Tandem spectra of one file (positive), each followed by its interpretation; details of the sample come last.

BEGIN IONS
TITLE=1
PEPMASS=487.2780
175.111 999 C12H15O+
133.064 577 C9H9O+
487.284 151 C32H39O4+ precursor
176.113 136
107.049 110 C7H7O+
147.117 98 C11H15+
134.066 65
81.071 40
119.048 34
121.062 26
105.072 26
295.170 25
91.054 20
END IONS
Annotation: Ion formula probably C32H39O4+. It comes off at 10.0 min.

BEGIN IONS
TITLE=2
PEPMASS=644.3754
311.166 999 C20H23O3+
293.154 432 C20H21O2+
312.167 207
265.158 174 C19H21O+
151.111 138 C10H15O+
283.168 107 C19H23O2+
275.142 88 C20H19O+
294.156 78
247.147 75 C19H19+
399.216 66 C24H31O5+
251.142 53 C18H19O+
237.163 52 C18H21+
567.333 52 C34H47O7+
161.096 47 C11H13O+
233.131 45 C18H17+
227.106 45 C15H15O2+
353.173 44 C22H25O4+
223.111 41 C16H15O+
381.205 41 C24H29O4+
266.161 40
441.227 36
343.188 34
195.116 33
189.090 31
461.267 30
201.090 30
371.184 30
175.075 29
END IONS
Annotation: Ion formula probably C36H54NO9+. This scan alone may not settle the call. It comes off at 10.0 min.

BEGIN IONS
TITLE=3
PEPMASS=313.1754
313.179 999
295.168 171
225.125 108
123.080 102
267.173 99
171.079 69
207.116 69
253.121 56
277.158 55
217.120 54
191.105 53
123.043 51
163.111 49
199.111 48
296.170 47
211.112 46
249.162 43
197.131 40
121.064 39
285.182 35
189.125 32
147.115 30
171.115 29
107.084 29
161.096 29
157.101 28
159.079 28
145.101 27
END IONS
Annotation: Neutral losses: CO to 285.182, CH2O2 + H2O to 249.162. Tentative formulas, best first: C15H25N2O5+ (score 0.78, explains 77%). Top candidate: [M+H]+ of C15H24N2O5. If C15H25N2O5+: fragments: 295.168 C15H23N2O4+, 285.182 C14H25N2O4+, 267.173 C14H23N2O3+, 249.162 C14H21N2O2+, 225.125 C11H17N2O3+, 199.111 C14H15O+, 191.105 C12H15O2+, 189.125 C13H17O+, 171.115 C13H15+, 171.079 C12H11O+, 163.111 C11H15O+, 161.096 C11H13O+, 159.079 C11H11O+, 157.101 C12H13+, 147.115 C11H15+, 145.101 C11H13+, 123.080 C8H11O+, 123.043 C7H7O2+, 121.064 C8H9O+, 107.084 C8H11+. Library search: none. It comes off at 10.0 min.

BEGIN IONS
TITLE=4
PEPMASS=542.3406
279.173 999 C20H23O+
280.176 235
297.183 211 C20H25O2+
237.126 190 C17H17O+
151.111 156 C10H15O+
269.189 106 C19H25O+
251.178 84 C19H23+
197.095 79 C14H13O+
195.116 59 C15H15+
209.130 53 C16H17+
298.187 53
525.323 52 C32H45O6+
223.112 41 C16H15O+
447.287 29
238.129 29
237.158 29
281.181 28
357.206 25
152.115 23
197.131 22
526.322 21
255.135 20
223.146 20
339.195 20
END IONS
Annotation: Ion C32H48NO6+, likely [M+NH4]+ of C32H44O6; structure open. Likely class: Prenol lipids. This scan alone may not settle the call. It comes off at 10.1 min.

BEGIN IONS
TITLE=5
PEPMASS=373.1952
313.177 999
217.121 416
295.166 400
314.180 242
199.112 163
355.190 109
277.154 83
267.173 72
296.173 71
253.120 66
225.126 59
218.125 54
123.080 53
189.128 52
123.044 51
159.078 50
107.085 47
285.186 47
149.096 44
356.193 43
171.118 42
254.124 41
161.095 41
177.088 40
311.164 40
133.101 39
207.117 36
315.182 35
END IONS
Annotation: Tentative formulas, best first: C17H29N2O7+ (score 0.17, explains 90%). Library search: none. It comes off at 10.1 min.

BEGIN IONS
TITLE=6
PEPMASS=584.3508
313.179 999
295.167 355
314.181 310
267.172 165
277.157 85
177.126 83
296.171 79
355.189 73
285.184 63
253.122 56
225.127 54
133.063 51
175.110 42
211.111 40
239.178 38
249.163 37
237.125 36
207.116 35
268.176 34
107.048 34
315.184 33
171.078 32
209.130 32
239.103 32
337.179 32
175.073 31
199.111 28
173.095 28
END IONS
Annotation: Ion formula probably C32H51NNaO7+. This ion alone may not settle the call. It comes off at 10.1 min.

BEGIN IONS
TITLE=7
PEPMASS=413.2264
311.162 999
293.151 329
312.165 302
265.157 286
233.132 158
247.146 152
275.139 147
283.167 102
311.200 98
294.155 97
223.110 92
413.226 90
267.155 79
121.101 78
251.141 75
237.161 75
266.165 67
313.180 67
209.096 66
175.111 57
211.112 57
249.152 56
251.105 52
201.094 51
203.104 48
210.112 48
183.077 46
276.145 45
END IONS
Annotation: Formula: undetermined. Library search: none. It comes off at 10.1 min.

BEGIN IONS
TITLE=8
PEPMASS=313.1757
313.179 999 C20H25O3+ precursor
295.168 181 C20H23O2+
267.173 103 C19H23O+
123.079 76 C8H11O+
225.125 73 C16H17O+
207.116 70 C16H15+
217.121 57 C14H17O2+
171.079 54 C12H11O+
163.111 47 C11H15O+
253.121 46 C17H17O2+
191.105 45 C12H15O2+
285.183 43 C19H25O2+
123.043 43 C7H7O2+
211.110 43 C15H15O+
296.168 42
197.130 41 C15H17+
277.157 37 C20H21O+
121.064 32 C8H9O+
249.162 29 C19H21+
173.094 28 C12H13O+
161.095 28 C11H13O+
199.109 27 C14H15O+
239.178 27 C18H23+
209.131 26 C16H17+
159.078 25
171.115 25 C13H15+
145.101 25 C11H13+
173.131 24 C13H17+
END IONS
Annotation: Ion formula probably C20H25O3+. This scan alone may not settle the call. It comes off at 10.1 min.

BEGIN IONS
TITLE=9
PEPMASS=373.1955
313.178 999 C20H25O3+
295.167 403 C20H23O2+
217.121 393 C14H17O2+
314.182 230
199.111 141 C14H15O+
267.172 97 C19H23O+
253.120 89 C17H17O2+
355.188 75 C22H27O4+
296.171 75
123.080 71 C8H11O+
189.127 68 C13H17O+
123.044 59 C7H7O2+
149.096 57 C10H13O+
225.126 53 C16H17O+
191.142 49 C13H19O+
177.089 48 C11H13O2+
171.117 43 C13H15+
277.155 42 C20H21O+
137.058 39
218.124 38
173.131 37
191.105 36
137.094 32
255.132 32
197.134 30
133.101 29
175.075 29
109.101 28
END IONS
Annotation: Ion formula probably C22H29O5+. It comes off at 10.1 min.

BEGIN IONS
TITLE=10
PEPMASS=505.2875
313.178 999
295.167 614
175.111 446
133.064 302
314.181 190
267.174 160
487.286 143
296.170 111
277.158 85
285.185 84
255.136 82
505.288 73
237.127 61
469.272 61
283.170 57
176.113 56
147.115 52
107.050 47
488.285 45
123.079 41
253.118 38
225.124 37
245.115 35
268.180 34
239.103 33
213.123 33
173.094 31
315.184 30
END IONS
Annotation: Tentative formulas, best first: C27H41N2O7+ (score 0.25, explains 95%). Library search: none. It comes off at 10.1 min.

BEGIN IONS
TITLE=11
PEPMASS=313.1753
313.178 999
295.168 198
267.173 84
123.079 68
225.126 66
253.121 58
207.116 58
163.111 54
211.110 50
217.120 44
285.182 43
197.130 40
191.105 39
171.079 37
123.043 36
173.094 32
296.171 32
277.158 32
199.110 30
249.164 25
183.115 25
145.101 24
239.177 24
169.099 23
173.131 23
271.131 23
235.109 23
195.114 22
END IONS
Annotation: Neutral losses: CO to 285.182, C2H2O3 to 239.177. Tentative formulas, best first: C13H30O6P+ (score 0.30, explains 88%). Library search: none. It comes off at 10.2 min.

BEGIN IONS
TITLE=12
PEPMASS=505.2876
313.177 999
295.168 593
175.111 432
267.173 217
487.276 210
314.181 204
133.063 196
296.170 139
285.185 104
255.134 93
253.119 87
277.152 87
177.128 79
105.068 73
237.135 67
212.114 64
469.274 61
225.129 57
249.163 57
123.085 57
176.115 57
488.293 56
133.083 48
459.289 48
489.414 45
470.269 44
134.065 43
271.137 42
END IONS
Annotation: Neutral losses: H2O to 487.276. Tentative formulas, best first: C25H42N2NaO7+ (score 0.45, explains 94%); C22H41N4O9+ (score 0.26, explains 94%); C27H41N2O7+ (score 0.16, explains 97%). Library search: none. It comes off at 10.2 min.

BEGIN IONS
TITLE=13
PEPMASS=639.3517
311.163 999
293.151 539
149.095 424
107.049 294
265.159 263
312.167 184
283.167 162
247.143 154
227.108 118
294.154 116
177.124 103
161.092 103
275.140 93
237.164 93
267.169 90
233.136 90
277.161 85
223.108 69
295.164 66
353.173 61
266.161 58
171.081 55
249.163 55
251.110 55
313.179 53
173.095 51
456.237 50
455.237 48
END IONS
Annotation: Formula: undetermined. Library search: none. It comes off at 10.2 min.

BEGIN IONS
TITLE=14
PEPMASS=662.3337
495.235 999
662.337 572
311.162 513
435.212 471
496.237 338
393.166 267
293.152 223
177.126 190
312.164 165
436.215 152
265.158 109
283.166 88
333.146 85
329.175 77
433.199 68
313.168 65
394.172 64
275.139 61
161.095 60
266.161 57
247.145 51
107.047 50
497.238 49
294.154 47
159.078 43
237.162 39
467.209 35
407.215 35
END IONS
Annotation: Tentative formulas, best first: C38H48NO9+ (score 0.12, explains 100%). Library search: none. It comes off at 10.2 min.

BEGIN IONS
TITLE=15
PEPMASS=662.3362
311.162 999 C20H23O3+
495.234 976 C29H35O7+
662.337 533 C38H48NO9+ precursor
293.152 447 C20H21O2+
435.212 405 C27H31O5+
177.126 383 C12H17O+
393.165 335 C24H25O5+
496.236 291
265.158 277 C19H21O+
312.165 219
283.168 192 C19H23O2+
329.172 151 C20H25O4+
107.048 133 C7H7O+
247.148 132 C19H19+
433.200 128 C27H29O5+
467.201 125 C27H31O7+
275.139 119 C20H19O+
294.155 107
333.143 105
436.216 98
161.097 69 C11H13O+
251.142 66 C18H19O+
233.132 59 C18H17+
237.163 57 C18H21+
266.162 57
223.109 52 C16H15O+
171.079 48 C12H11O+
173.094 47 C12H13O+
END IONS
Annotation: Ion C38H48NO9+, likely [M+NH4]+ of C38H44O9; structure open. This scan alone may not settle the call. It comes off at 10.3 min.

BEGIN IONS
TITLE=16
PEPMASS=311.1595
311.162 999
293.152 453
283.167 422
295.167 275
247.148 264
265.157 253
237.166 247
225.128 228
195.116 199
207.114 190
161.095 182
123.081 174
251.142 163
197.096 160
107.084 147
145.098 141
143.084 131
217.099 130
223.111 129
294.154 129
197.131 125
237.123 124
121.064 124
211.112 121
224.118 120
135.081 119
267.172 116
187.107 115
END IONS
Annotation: Tentative formulas, best first: C13H28O6P+ (score 0.59, explains 82%). Top candidate: [M+H]+ of C13H27O6P. If C13H28O6P+: main product ions: 293.152 C13H26O5P+, 283.167 C12H28O5P+, 267.172 C12H28O4P+, 265.157 C12H26O4P+, 251.142 C11H24O4P+, 247.148 C12H24O3P+, 237.123 C10H22O4P+, 223.111 C9H20O4P+, 217.099 C10H18O3P+, 207.114 C9H20O3P+, 197.131 C8H22O3P+, 195.116 C8H20O3P+, 161.095 C11H13O+, 143.084 C11H11+, 135.081 C9H11O+, 123.081 C8H11O+, 121.064 C8H9O+, 107.084 C8H11+. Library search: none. It comes off at 10.3 min.

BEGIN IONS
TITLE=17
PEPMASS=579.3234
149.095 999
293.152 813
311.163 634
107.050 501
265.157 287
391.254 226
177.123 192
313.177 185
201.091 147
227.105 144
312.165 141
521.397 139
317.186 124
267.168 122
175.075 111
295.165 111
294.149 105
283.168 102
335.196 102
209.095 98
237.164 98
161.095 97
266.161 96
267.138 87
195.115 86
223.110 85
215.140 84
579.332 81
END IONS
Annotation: Formula: undetermined. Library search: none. It comes off at 10.4 min.

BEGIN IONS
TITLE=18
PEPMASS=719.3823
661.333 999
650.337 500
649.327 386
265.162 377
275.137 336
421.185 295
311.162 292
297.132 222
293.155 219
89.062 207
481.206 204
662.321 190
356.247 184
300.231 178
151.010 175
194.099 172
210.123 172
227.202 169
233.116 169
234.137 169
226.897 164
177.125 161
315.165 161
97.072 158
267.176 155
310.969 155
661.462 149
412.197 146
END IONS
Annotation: Formula: undetermined. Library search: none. It comes off at 10.4 min.

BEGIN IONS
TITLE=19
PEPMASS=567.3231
293.152 999
151.110 935
311.162 737
279.171 613
313.179 487
295.169 340
399.218 315 C24H31O5+
265.158 265
267.136 242
247.146 214
175.073 206 C9H12NaO2+
297.184 183
343.185 180 C19H28NaO4+
95.049 177 C6H7O+
267.169 169 C17H24NaO+
195.120 166 C8H19O5+
283.166 161
227.106 160
567.328 159 C32H48NaO7+ precursor
211.110 155
237.162 155
314.177 150
175.109 150 C10H16NaO+
213.087 143 C12H14NaO2+
107.088 133
109.062 132 C5H10NaO+
294.158 130
213.123 124 C13H18NaO+
END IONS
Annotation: Ion formula probably C32H48NaO7+. This ion alone may not settle the call. It comes off at 10.4 min.

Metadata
Sample origin: Euphorbia lathyris
Acquired on: Maxis II q-TOF
Study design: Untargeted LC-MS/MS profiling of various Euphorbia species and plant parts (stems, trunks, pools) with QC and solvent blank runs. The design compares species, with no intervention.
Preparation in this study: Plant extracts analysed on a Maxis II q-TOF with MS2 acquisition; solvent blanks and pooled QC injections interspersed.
Material: stem
Dataset: Various plant parts
